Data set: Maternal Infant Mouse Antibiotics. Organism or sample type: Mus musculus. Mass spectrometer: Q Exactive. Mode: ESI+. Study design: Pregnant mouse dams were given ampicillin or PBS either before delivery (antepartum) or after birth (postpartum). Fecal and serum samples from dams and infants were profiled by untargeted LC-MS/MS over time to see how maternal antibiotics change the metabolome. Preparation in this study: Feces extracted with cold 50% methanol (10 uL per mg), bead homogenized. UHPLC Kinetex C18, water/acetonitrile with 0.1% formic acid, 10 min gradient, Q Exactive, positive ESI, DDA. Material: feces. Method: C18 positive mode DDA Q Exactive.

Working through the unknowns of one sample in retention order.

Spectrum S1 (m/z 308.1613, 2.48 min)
67.0547[13.4] [C5H7+], 70.0656[28.0] [C4H8N+], 81.0702[39.6] [C6H9+], 123.1170[26.7] [C9H15+], 130.0654[18.0] [C9H8N+], 145.0287[18.7] [C9H5O2+], 176.0709[12.2] [C10H10NO2+], 177.0549[100.0] [C10H9O3+], 245.1211[58.8], 272.1321[21.4]
Assignment: Ion C15H22N3O4+, likely [M+H]+ of C15H21N3O4; structure open.
Chance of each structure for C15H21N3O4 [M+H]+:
COc1cc(C=CC(=O)NCCCCNC(N)=O)ccc1O, p=0.47
something else, p=0.53

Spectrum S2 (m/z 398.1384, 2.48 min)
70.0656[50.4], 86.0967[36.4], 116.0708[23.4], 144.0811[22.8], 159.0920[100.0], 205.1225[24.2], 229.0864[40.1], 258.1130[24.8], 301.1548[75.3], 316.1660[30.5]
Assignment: Tentative formulas, best first: C17H24N3O6S+ (score 0.61, explains 100%); C20H21ClN5O2+ (score 0.39, explains 91%). Top candidate: [M+H]+ of C17H23N3O6S. If C17H24N3O6S+: fragment formulas: 316.1660 C17H22N3O3+, 301.1548 C17H21N2O3+, 205.1225 C13H17O2+, 159.0920 C10H11N2+, 144.0811 C10H10N+, 116.0708 C5H10NO2+, 86.0967 C5H12N+, 70.0656 C4H8N+. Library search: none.

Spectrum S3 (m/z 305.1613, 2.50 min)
70.0656[100.0] [C4H8N+], 71.0689[4.2], 112.0871[50.4] [C5H10N3+], 305.1613[10.3] [precursor]
Assignment: Tentative composition C15H21N4O3+.
Chance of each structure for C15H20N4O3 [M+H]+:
COc1cc(C=CC(=O)NC2CCCN2C(=N)N)ccc1O (in silico), p=0.13
something else, p=0.87

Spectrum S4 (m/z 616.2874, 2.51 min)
70.0655[56.5] [C4H8N+], 84.0810[34.4] [C5H10N+], 147.0443[100.0] [C9H7O2+], 150.0917[78.6] [C9H12NO+], 163.0393[52.2] [C9H7O3+], 180.1022[87.7] [C10H14NO2+], 198.1129[24.0] [C10H16NO3+], 204.1022[91.7] [C12H14NO2+], 216.1234[33.9] [C10H18NO4+], 220.0971[61.7] [C12H14NO3+]
Assignment: Ion C31H42N3O10+, likely [M+H]+ of C31H41N3O10; structure open.
Chance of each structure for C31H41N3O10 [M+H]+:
O=C(C=Cc1ccc(O)cc1)NCCCN(CCCCNCC(=O)C(O)C(O)C(O)CO)C(=O)C=Cc1ccc(O)c(O)c1 (in silico), p=0.12
something else, p=0.88

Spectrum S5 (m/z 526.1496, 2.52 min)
70.0656[33.1] [C4H8N+], 86.0967[16.0] [C5H12N+], 114.0374[45.7] [C5H8NS+], 129.1389[15.3] [C7H17N2+], 160.0429[30.9] [C6H10NO2S+], 177.0550[16.2] [C10H9O3+], 213.1234[14.1] [C10H17N2O3+], 300.0543[30.1] [C12H14NO6S+], 318.0650[69.5] [C12H16NO7S+], 336.0754[100.0] [C12H18NO8S+]
Assignment: Tentative composition C22H28N3O10S+.

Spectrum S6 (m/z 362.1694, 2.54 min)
70.0655[4.8] [C4H8N+], 86.0967[5.3] [C5H12N+], 105.0337[5.4] [C7H5O+], 122.0272[7.0], 126.0222[6.0], 138.0528[34.9] [C5H9NNaO2+], 163.0756[8.8] [C10H11O2+], 164.0791[7.7] [C6H11N3NaO+], 265.1163[22.3] [C11H18N2NaO4+], 362.1693[100.0] [precursor]
Assignment: Tentatively CCC(C)C(NC(=O)C1CCC(=O)N1)C(=O)N1CCCC1C(=O)O or a related isomer (C16H25N3O5, [M+Na]+). This ion alone may not settle the call.

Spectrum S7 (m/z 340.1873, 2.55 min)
70.0655[18.3] [C4H8N+], 84.0446[4.3] [C4H6NO+], 86.0966[12.9] [C5H12N+], 116.0708[100.0] [C5H10NO2+], 117.0741[5.1], 197.1286[14.6] [C10H17N2O2+]
Assignment: Tentatively CCC(C)C(NC(=O)C1CCC(=O)N1)C(=O)N1CCCC1C(=O)O or a related isomer (C16H25N3O5, [M+H]+).
Chance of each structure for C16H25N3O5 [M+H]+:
CCC(C)C(NC(=O)C1CCC(=O)N1)C(=O)N1CCCC1C(=O)O, p=0.60
CC(C)CC(NC(=O)C1CCC(=O)N1)C(=O)N1CCCC1C(=O)O, p=0.11
something else, p=0.29

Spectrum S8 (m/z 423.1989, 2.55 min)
84.0810[100.0] [C5H10N+], 95.0857[16.4] [C7H11+], 106.0653[19.0] [C7H8N+], 123.0806[83.2] [C8H11O+], 129.1024[23.3] [C6H13N2O+], 187.0789[40.8] [C9H15O2S+], 189.1235[20.3] [C8H17N2O3+], 235.0824[53.7] [C10H19O2S2+], 254.1577[36.8] [C14H24NOS+], 318.1560[42.5] [C15H28NO2S2+]
Assignment: Ion C18H35N2O5S2+, likely [M+H]+ of C18H34N2O5S2; structure open.

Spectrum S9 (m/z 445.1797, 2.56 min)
85.0287[18.0] [C4H5O2+], 86.0967[29.6] [C5H12N+], 213.1276[22.6] [C15H17O+], 231.1384[48.8] [C15H19O2+], 265.1164[17.9] [C11H18N2NaO4+], 293.1659[22.3] [C14H26N2NaOS+], 335.1946[27.4] [C16H28N2NaO4+], 381.1824[100.0] [C17H30N2NaO4S+], 382.1854[23.9], 445.1805[84.2] [precursor]
Assignment: Tentative composition C18H34N2NaO5S2+. Likely class: Carboxylic acids and derivatives. This ion alone may not settle the call.

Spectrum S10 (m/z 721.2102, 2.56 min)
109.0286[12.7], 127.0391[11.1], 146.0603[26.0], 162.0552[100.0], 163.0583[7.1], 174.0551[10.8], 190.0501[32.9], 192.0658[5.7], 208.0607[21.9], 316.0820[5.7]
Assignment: Fragments with one fitting formula: 127.0391 C6H7O3+, 109.0286 C6H5O2+. No formula scored well. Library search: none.

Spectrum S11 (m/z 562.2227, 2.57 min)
72.0812[3.9], 145.0286[15.3] [C9H5O2+], 177.0549[100.0] [C10H9O3+], 178.0582[10.3], 248.1284[4.8] [C14H18NO3+], 265.1551[34.2] [C14H21N2O3+], 266.1586[4.6], 297.2217[9.0] [C21H29O+], 315.2324[8.2] [C21H31O2+], 441.2026[4.6] [C24H29N2O6+]
Assignment: Ion C27H36N3O8S+, likely [M+H]+ of C27H35N3O8S; structure open. Likely class: Cinnamic acids and derivatives.
Chance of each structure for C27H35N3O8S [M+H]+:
COc1cc(C=CC(=O)NCCCCNC(=O)CC(SCC(N)C(=O)O)c2ccc(O)c(OC)c2)ccc1O (in silico), p=0.15
something else, p=0.85

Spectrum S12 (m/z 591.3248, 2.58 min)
86.0967[97.4] [C5H12N+], 116.0708[100.0] [C5H10NO2+], 229.1551[63.9] [C11H21N2O3+], 251.1394[83.4] [C13H19N2O3+], 279.1343[51.2] [C14H19N2O4+], 281.1500[91.2] [C14H21N2O4+], 299.1607[65.3] [C14H23N2O5+], 309.1449[48.3] [C15H21N2O5+], 317.1712[38.0] [C14H25N2O6+], 327.1556[45.3] [C15H23N2O6+]
Assignment: Ion C26H47N4O11+, likely [M+H]+ of C26H46N4O11; structure open.

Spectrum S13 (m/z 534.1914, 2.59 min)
70.0655[33.6] [C4H8N+], 72.0812[40.3] [C4H10N+], 110.0715[19.3] [C5H8N3+], 146.1654[23.0] [C7H20N3+], 147.0443[36.7] [C9H7O2+], 162.0553[25.1] [C9H8NO2+], 204.1021[68.8] [C12H14NO2+], 213.1235[20.9] [C10H17N2O3+], 275.1757[34.1] [C16H23N2O2+], 292.2024[100.0] [C16H26N3O2+]
Assignment: Ion C25H32N3O8S+, likely [M+H]+ of C25H31N3O8S; structure open.

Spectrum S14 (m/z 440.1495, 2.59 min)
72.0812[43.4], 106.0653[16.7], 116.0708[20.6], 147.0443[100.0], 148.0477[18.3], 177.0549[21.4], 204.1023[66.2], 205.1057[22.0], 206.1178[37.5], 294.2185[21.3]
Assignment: Tentative formulas, best first: C19H26N3O7S+ (score 0.71, explains 88%). Top candidate: [M+H]+ of C19H25N3O7S. If C19H26N3O7S+: main product ions: 206.1178 C12H16NO2+, 204.1023 C12H14NO2+, 177.0549 C10H9O3+, 147.0443 C9H7O2+, 116.0708 C5H10NO2+, 106.0653 C7H8N+, 72.0812 C4H10N+. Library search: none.

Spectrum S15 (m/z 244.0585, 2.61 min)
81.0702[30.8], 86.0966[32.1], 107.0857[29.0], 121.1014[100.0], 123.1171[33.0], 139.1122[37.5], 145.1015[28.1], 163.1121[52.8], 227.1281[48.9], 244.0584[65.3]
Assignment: Fragments with one fitting formula: 86.0966 C5H12N+, 81.0702 C6H9+. No formula scored well. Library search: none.

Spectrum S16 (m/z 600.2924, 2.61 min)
84.0811[14.9] [C5H10N+], 111.0443[9.7] [C6H7O2+], 147.0444[100.0] [C9H7O2+], 150.0917[38.7] [C9H12NO+], 180.1022[41.8] [C10H14NO2+], 198.1128[13.4] [C10H16NO3+], 204.1024[84.5] [C12H14NO2+], 216.1236[14.8] [C10H18NO4+], 273.1603[14.1] [C16H21N2O2+], 275.1759[14.0] [C16H23N2O2+]
Assignment: Ion C31H42N3O9+, likely [M+H]+ of C31H41N3O9; structure open.

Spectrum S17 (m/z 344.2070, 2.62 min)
84.0810[21.4] [C5H10N+], 85.0287[39.6] [C4H5O2+], 86.0967[25.7] [C5H12N+], 95.0857[18.9] [C7H11+], 105.0337[61.4] [C7H5O+], 119.0858[23.1] [C9H11+], 137.0964[30.3] [C9H13O+], 163.0757[100.0] [C10H11O2+], 164.0790[17.3], 344.2076[43.8] [precursor]
Assignment: Probably CAR 10:2;O2, C17H29NO6, as [M+H]+.

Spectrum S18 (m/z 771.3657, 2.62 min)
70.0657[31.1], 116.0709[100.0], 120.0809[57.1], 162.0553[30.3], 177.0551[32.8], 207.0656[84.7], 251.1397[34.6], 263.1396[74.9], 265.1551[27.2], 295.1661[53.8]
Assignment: Fragments with one fitting formula: 120.0809 C8H10N+, 116.0709 C5H10NO2+, 70.0657 C4H8N+. No formula scored well. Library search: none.

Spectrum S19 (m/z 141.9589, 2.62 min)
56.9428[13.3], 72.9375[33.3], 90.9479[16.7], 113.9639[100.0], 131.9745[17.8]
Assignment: Likely inorganic or metal-containing ion.

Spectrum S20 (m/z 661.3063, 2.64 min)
70.0656[46.4] [C4H8N+], 138.0526[30.1] [C5H9NNaO2+], 177.0548[100.0] [C10H9O3+], 178.0583[32.0], 188.0687[32.0] [C9H11NNaO2+], 301.1530[47.5] [C15H22N2NaO3+], 358.1740[56.2] [C17H25N3NaO4+], 398.2061[53.7] [C20H29N3NaO4+], 400.1844[27.7] [C19H27N3NaO5+], 455.2270[31.6]
Assignment: Ion C30H46N4NaO11+, likely [M+Na]+ of C30H46N4O11; structure open. Likely class: Carboxylic acids and derivatives. This ion alone may not settle the call.

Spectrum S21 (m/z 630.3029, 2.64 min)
70.0656[41.9] [C4H8N+], 84.0811[25.7] [C5H10N+], 145.0287[26.9] [C9H5O2+], 147.0444[71.8] [C9H7O2+], 150.0917[39.4] [C9H12NO+], 177.0550[100.0] [C10H9O3+], 180.1023[45.5] [C10H14NO2+], 204.1023[39.4] [C12H14NO2+], 213.1238[24.4] [C10H17N2O3+], 234.1130[41.8] [C13H16NO3+]
Assignment: Ion C32H44N3O10+, likely [M+H]+ of C32H43N3O10; structure open.

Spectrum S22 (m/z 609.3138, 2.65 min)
70.0656[30.2] [C4H8N+], 86.0967[31.2] [C5H12N+], 89.0599[30.7] [C4H9O2+], 116.0709[100.0] [C5H10NO2+], 120.0810[69.9] [C8H10N+], 221.1289[25.6] [C12H17N2O2+], 263.1395[66.6] [C14H19N2O3+], 265.1553[61.4] [C14H21N2O3+], 283.1658[25.9] [C14H23N2O4+], 293.1500[35.5] [C15H21N2O4+]
Assignment: Ion C29H45N4O10+, likely [M+H]+ of C29H44N4O10; structure open. Likely class: Carboxylic acids and derivatives.

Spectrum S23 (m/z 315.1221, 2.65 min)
105.0337[17.6] [C7H5O+], 149.0600[100.0] [C9H9O2+], 150.0633[9.8], 181.0862[10.2] [C10H13O3+], 223.0968[6.8] [C12H15O4+]
Assignment: Likely Diethylene glycol dibenzoate, O=C(OCCOCCOC(=O)c1ccccc1)c1ccccc1 or a close isomer (C18H18O5, [M+H]+).
Chance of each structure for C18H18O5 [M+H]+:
Diethylene glycol dibenzoate, O=C(OCCOCCOC(=O)c1ccccc1)c1ccccc1, p=0.42
something else, p=0.58

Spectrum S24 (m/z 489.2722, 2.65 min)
70.0656[29.7] [C4H8N+], 86.0966[28.4] [C5H12N+], 88.0760[22.0] [C4H10NO+], 116.0708[55.7] [C5H10NO2+], 120.0446[36.0] [C7H6NO+], 120.0810[57.9] [C8H10N+], 145.0611[38.4] [C5H9N2O3+], 199.1443[100.0] [C10H19N2O2+], 227.1395[52.9] [C11H19N2O3+], 263.1394[32.4] [C14H19N2O3+]
Assignment: Tentative composition C25H37N4O6+.

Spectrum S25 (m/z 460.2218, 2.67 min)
70.0656[28.5] [C4H8N+], 72.0812[40.8] [C4H10N+], 86.0967[29.5] [C5H12N+], 126.0223[23.4], 147.0444[43.0] [C9H7O2+], 163.0394[50.5] [C9H7O3+], 177.0552[24.1] [C10H9O3+], 197.1176[100.0] [C11H17O3+], 207.0657[34.4] [C11H11O4+], 460.2215[58.6] [precursor]
Assignment: Tentatively Dicoumaroyl Spermidine, O=C(C=Cc1ccc(O)cc1)NCCCCNCCCNC(=O)C=Cc1ccc(O)cc1 or a related isomer (C25H31N3O4, [M+Na]+). This ion alone may not settle the call.

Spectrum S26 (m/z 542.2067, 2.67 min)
106.0654[100.0] [C7H8N+], 107.0687[6.4], 148.0760[23.1] [C9H10NO+], 160.0431[16.8] [C6H10NO2S+], 163.0869[7.6] [C9H11N2O+], 176.0710[11.4] [C10H10NO2+], 191.0818[5.9] [C10H11N2O2+], 193.0975[45.4] [C10H13N2O2+], 201.0661[8.4], 333.0909[10.1]
Assignment: Ion C26H32N5O6S+, likely [M+H]+ of C26H31N5O6S; structure open.

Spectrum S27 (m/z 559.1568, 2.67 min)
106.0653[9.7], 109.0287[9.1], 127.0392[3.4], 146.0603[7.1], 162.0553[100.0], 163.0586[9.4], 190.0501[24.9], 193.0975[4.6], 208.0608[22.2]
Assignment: Fragments with one fitting formula: 109.0287 C6H5O2+, 106.0653 C7H8N+. Tentative formulas, best first: C18H33N4O12P2+ (score 0.13, explains 97%). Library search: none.

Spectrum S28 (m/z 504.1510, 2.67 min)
85.0286[7.4] [C4H5O2+], 86.0967[5.3] [C5H12N+], 106.0653[4.8] [C7H8N+], 109.0286[6.2] [C6H5O2+], 132.1021[3.4], 160.0431[9.3], 162.0553[100.0] [C9H8NO2+], 163.0586[8.6], 190.0502[27.4] [C10H8NO3+], 208.0608[25.2] [C10H10NO4+]
Assignment: Tentative composition C24H26NO11+.

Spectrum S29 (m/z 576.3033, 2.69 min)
85.0286[15.8] [C4H5O2+], 109.0287[18.1] [C6H5O2+], 127.0393[28.5] [C6H7O3+], 145.0286[19.5] [C9H5O2+], 146.0603[32.5] [C9H8NO+], 162.0553[82.5] [C9H8NO2+], 177.0550[100.0] [C10H9O3+], 190.0501[26.7] [C10H8NO3+], 208.0607[24.7] [C10H10NO4+], 339.1090[15.7] [C16H19O8+]
Assignment: Tentative composition C28H42N5O8+. This ion alone may not settle the call.

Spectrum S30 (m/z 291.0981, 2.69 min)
109.0650[33.8] [C7H9O+], 130.0654[99.5] [C9H8N+], 135.0806[28.1] [C9H11O+], 159.0921[74.7] [C10H11N2+], 166.0865[50.4] [C9H12NO2+], 185.0715[30.3] [C11H9N2O+], 188.0708[63.5] [C11H10NO2+], 204.1024[26.3] [C12H14NO2+], 227.0819[79.4] [C13H11N2O2+], 245.0925[100.0] [C13H13N2O3+]
Assignment: [M+H]+ of C14H14N2O5; best candidate, uncertain: Malonyltryptophan, O=C(O)CC(=O)NC(Cc1c[nH]c2ccccc12)C(=O)O.
Chance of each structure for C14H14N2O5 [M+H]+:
Malonyltryptophan, O=C(O)CC(=O)NC(Cc1c[nH]c2ccccc12)C(=O)O, p=0.62
something else, p=0.38

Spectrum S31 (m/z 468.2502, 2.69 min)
72.0812[35.8] [C4H10N+], 145.0287[25.0] [C9H5O2+], 147.0443[58.1] [C9H7O2+], 177.0549[100.0] [C10H9O3+], 204.1023[48.2] [C12H14NO2+], 234.1129[63.7] [C13H16NO3+], 292.2024[36.3] [C16H26N3O2+], 305.1864[11.2] [C17H25N2O3+], 322.2130[35.6] [C17H28N3O3+], 468.2501[25.5] [precursor]
Assignment: Tentatively COc1cc(C=CC(=O)NCCCCN(CCCN)C(=O)C=Cc2ccc(O)cc2)ccc1O or a related isomer (C26H33N3O5, [M+H]+).
Chance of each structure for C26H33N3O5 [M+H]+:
COc1cc(C=CC(=O)NCCCCN(CCCN)C(=O)C=Cc2ccc(O)cc2)ccc1O, p=0.12
COc1cc(C=CC(=O)NCCCCNCCCNC(=O)C=Cc2ccc(O)cc2)ccc1O, p=0.11
COc1cc(C=CC(=O)N(CCCCN)CCCNC(=O)C=Cc2ccc(O)cc2)ccc1O, p=0.10
COc1cc(C=CC(=O)NCCCNCCCCNC(=O)C=Cc2ccc(O)cc2)ccc1O, p=0.05
something else, p=0.62

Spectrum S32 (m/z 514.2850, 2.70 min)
86.0967[60.9] [C5H12N+], 116.0708[26.2] [C5H10NO2+], 126.0222[100.0] [C2H8NO3S+], 162.0553[36.4] [C9H8NO2+], 208.0642[64.3] [C7H14NO4S+], 253.1581[23.8], 285.1853[24.9] [C19H25O2+], 303.1960[27.7] [C19H27O3+], 321.2065[29.7] [C19H29O4+], 335.2374[82.7] [C24H31O+]
Assignment: Tentative composition C26H44NO7S+. This spectrum alone may not be enough to confirm it.

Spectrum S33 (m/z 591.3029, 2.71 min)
70.0656[46.9] [C4H8N+], 86.0967[49.1] [C5H12N+], 116.0709[100.0] [C5H10NO2+], 120.0810[49.1] [C8H10N+], 213.1239[59.7] [C10H17N2O3+], 221.1290[15.1] [C12H17N2O2+], 263.1397[55.8] [C14H19N2O3+], 265.1553[49.6] [C14H21N2O3+], 283.1660[29.0] [C14H23N2O4+], 293.1504[27.5] [C15H21N2O4+]
Assignment: Tentative composition C29H43N4O9+. This ion alone may not settle the call.

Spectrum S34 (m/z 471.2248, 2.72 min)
70.0656[49.1] [C4H8N+], 72.0812[11.7] [C4H10N+], 86.0967[15.4] [C5H12N+], 116.0709[100.0] [C5H10NO2+], 120.0810[71.8] [C8H10N+], 160.0430[8.2], 177.0547[13.6] [C10H9O3+], 181.0974[9.3] [C9H13N2O2+], 213.1237[15.9] [C10H17N2O3+], 263.1397[27.9] [C14H19N2O3+]
Assignment: Ion C24H31N4O6+, likely [M+H]+ of C24H30N4O6; structure open.
Chance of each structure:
O=C1CCC(C(=O)N2CCCC2C(=O)NC(Cc2ccccc2)C(=O)N2CCCC2C(=O)O)N1 as [M+H]+ (in silico), p=0.07
O=C1CCC(C(=O)N2CCCC2C(=O)N2CCCC2C(=O)NC(Cc2ccccc2)C(=O)O)N1 as [M+H]+ (in silico), p=0.05
NC(CCC(=O)O)C(=O)N1CCCC1C(=O)NC(Cc1ccccc1)C(=O)N1CCCC1C(=O)O as [M+H-H2O]+ (in silico), p=0.03
something else, p=0.85
